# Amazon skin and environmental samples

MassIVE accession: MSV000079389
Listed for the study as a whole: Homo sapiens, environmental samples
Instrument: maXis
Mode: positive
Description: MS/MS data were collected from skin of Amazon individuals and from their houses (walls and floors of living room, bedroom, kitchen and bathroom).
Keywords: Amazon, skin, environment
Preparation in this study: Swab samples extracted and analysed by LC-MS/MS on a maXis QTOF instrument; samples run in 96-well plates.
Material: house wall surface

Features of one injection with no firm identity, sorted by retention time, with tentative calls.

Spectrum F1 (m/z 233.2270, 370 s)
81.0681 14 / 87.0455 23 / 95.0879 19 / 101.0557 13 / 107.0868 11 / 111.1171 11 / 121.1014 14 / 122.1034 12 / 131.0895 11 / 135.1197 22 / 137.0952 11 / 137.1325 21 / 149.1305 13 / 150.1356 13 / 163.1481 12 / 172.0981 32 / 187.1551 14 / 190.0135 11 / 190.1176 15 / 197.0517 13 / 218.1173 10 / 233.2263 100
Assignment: Tentative composition C17H29+. Much of the strong signal is not assigned to this ion.

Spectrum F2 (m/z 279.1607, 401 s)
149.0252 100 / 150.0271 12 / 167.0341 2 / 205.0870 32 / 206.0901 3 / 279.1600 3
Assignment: Composition C16H23O4+; not identified further. A better scan would help confirm this. Much of the strong signal is not assigned to this ion.

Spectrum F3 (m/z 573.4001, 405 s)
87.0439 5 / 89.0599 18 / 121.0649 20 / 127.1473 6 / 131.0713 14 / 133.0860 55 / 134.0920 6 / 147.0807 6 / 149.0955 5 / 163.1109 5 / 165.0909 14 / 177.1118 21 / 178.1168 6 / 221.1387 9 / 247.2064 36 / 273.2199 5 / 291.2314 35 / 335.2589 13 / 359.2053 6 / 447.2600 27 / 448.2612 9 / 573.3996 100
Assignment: C31H57O9+; most likely C31H56O9 as [M+H]+. No structure assigned.
Fragment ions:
m/z 573.3996 precursor
m/z 447.2600 C22H39O9+ (C9H18 lost)
m/z 359.2053 C18H31O7+
m/z 335.2589 C21H35O3+
m/z 291.2314 C19H31O2+
m/z 273.2199 C19H29O+
m/z 247.2064 C17H27O+
m/z 165.0909 C10H13O2+
m/z 163.1109 C11H15O+
m/z 149.0955 C10H13O+
m/z 147.0807 C10H11O+
m/z 131.0713 C6H11O3+
m/z 127.1473 C9H19+
m/z 121.0649 C8H9O+
m/z 87.0439 C4H7O2+
Candidates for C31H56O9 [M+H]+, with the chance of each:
0.18 CCCCCCC(C)(C)c1ccc(OCCOCCOCCOCCOCCOCCOCCOCCO)cc1
0.15 CCCCCCCCCc1ccc(OCCOCCOCCOCCOCCOCCOCCOCCO)cc1
0.67 not listed

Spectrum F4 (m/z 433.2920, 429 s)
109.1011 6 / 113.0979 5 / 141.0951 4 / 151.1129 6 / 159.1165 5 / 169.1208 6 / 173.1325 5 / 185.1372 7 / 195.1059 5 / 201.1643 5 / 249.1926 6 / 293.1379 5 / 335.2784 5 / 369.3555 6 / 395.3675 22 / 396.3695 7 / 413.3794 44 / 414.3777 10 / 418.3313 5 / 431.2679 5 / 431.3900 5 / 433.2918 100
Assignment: Low-mass fragments fit 173.1325 C13H17+, 159.1165 C12H15+, 109.1011 C8H13+.

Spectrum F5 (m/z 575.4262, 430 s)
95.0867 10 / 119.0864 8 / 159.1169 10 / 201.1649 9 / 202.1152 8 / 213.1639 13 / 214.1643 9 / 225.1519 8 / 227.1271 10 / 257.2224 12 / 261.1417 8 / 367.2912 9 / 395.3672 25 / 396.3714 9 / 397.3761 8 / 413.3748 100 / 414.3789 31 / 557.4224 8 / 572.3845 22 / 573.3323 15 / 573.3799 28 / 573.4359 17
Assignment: Precursor loses C6H10O5 to 413.3748. Low-mass fragments fit 159.1169 C12H15+, 119.0864 C9H11+.

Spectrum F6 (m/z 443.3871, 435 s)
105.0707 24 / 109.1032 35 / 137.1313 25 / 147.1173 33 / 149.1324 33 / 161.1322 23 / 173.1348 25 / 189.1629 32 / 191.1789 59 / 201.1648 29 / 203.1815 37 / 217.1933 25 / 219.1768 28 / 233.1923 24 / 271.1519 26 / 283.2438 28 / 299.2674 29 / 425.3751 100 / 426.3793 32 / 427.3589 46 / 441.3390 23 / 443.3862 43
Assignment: Tentative composition C30H51O2+.

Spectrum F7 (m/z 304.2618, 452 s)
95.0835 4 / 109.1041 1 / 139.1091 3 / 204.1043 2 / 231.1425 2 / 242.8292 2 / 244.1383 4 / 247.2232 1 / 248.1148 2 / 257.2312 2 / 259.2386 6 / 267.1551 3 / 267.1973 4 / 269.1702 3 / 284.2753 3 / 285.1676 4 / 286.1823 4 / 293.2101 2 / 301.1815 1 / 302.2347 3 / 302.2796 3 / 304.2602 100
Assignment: Composition C18H35NNaO+; not identified further. This ion alone may not settle the call.

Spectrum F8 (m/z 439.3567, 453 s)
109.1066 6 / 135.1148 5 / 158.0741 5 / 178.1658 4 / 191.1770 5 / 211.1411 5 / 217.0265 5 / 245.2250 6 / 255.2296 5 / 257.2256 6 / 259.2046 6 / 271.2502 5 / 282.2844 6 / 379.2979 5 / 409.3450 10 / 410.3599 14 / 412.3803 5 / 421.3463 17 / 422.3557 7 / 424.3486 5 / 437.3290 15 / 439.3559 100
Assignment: Composition C30H47O2+; not identified further.

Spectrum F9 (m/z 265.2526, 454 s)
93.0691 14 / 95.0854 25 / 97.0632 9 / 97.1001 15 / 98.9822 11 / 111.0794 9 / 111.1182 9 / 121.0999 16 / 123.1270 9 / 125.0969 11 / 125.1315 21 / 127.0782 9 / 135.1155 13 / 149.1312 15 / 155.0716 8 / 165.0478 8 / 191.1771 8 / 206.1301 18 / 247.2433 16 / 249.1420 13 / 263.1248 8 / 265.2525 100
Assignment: Composition C18H33O+; not identified further. A better scan would help confirm this.

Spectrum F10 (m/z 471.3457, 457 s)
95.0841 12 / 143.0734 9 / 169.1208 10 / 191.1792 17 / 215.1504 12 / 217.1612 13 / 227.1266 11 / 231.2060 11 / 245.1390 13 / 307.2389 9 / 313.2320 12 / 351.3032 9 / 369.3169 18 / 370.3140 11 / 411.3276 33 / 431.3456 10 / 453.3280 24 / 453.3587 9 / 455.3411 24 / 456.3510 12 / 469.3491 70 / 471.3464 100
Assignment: Tentative composition C30H47O4+. A better scan would help confirm this.

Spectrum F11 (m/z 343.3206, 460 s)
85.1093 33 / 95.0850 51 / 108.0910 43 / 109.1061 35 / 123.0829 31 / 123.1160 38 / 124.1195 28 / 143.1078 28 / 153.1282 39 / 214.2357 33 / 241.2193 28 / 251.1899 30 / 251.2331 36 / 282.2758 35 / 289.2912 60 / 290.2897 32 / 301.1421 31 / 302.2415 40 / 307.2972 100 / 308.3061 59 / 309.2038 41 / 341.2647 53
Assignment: Composition C21H43O3+; not identified further. Much of the strong signal is not assigned to this ion.

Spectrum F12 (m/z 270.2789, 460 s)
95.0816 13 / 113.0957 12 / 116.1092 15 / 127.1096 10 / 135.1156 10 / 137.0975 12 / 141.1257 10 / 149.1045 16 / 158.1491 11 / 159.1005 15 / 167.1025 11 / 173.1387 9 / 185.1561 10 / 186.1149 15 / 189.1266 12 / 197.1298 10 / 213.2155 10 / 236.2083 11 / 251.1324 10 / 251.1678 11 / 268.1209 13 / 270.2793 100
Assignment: Tentative composition C17H36NO+.

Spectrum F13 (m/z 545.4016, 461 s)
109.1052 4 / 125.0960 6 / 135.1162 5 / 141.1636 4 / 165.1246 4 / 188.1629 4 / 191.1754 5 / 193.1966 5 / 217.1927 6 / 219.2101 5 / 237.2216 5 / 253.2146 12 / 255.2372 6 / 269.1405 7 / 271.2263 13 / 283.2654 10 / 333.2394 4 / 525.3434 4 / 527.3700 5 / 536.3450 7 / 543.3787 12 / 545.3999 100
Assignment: Low-mass fragments fit 141.1636 C10H21+, 135.1162 C10H15+.

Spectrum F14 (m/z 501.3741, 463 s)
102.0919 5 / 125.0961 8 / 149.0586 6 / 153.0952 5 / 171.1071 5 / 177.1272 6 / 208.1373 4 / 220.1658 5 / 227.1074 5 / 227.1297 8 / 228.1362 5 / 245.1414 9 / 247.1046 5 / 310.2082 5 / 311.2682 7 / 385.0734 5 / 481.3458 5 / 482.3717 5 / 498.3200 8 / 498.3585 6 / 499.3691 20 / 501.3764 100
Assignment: Low-mass fragments fit 102.0919 C5H12NO+.

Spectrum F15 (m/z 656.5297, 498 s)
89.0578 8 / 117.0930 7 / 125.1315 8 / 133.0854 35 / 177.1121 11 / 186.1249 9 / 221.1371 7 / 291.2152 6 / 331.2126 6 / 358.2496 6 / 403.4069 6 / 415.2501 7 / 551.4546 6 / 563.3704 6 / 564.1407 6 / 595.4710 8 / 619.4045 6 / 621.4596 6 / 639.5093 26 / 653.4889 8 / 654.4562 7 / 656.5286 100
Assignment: Tentative composition C34H74NO10+.

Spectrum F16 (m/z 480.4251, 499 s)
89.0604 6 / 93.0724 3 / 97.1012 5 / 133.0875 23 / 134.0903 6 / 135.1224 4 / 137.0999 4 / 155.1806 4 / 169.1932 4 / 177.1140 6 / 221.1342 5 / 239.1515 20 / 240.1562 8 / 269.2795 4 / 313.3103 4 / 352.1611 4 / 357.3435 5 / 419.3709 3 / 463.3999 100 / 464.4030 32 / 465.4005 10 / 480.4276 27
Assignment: Precursor loses NH3 to 463.3999. Low-mass fragments fit 89.0604 C4H9O2+.

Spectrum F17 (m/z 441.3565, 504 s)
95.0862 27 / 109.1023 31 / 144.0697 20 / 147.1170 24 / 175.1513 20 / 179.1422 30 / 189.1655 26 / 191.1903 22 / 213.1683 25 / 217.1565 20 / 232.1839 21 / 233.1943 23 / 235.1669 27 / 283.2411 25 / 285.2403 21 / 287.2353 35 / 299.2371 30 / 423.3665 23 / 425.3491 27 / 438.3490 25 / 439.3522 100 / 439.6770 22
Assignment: Low-mass fragments fit 147.1170 C11H15+, 95.0862 C7H11+.

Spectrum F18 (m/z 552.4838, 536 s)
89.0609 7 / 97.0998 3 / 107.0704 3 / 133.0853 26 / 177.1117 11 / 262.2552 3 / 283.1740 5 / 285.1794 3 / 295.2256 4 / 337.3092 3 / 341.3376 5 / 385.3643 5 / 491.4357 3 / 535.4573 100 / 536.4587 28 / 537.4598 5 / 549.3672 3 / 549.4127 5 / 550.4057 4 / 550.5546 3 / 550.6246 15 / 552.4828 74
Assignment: Tentative composition C30H66NO7+. A better scan would help confirm this.
Fragment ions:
m/z 552.4828 precursor
m/z 535.4573 C30H63O7+ (NH3 lost)
m/z 283.1740 C12H27O7+
Candidates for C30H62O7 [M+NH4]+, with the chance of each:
0.24 CCCCCCCCCCCCCCCCCCOCCOCCOCCOCCOCCOCCO
0.06 CCCCCCCCCCOCCOCCOCCOCCOCCOCCOCCCCCCCC
0.70 not listed

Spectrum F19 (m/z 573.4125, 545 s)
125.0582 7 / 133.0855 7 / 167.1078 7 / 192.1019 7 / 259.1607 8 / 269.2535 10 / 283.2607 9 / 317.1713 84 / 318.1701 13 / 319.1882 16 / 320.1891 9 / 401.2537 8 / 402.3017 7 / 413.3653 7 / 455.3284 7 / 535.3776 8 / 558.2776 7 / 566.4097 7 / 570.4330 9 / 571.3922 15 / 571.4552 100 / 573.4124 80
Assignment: Low-mass fragments fit 167.1078 C10H15O2+.

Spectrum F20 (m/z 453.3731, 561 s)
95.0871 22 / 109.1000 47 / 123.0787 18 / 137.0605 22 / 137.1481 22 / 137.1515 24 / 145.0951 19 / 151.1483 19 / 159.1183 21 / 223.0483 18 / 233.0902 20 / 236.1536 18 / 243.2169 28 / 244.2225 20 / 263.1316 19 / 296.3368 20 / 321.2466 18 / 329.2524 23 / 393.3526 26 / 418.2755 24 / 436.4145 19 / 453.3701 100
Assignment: Composition C31H49O2+; not identified further. Much of the strong signal is not assigned to this ion.

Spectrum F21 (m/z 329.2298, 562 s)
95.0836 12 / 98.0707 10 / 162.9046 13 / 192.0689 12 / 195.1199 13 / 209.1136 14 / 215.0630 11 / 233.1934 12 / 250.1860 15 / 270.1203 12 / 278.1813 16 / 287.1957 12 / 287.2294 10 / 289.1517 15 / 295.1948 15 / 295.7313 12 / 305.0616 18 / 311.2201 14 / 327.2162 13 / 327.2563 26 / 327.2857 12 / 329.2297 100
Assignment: Precursor loses H2O to 311.2201. Low-mass fragments fit 98.0707 C4H8N3+.

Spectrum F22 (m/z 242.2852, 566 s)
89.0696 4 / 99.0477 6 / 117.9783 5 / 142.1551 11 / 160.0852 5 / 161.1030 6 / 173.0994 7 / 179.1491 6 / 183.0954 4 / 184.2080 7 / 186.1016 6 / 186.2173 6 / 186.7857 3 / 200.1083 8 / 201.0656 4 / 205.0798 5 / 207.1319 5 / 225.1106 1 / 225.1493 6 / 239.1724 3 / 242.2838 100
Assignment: Tentative composition C16H36N+.
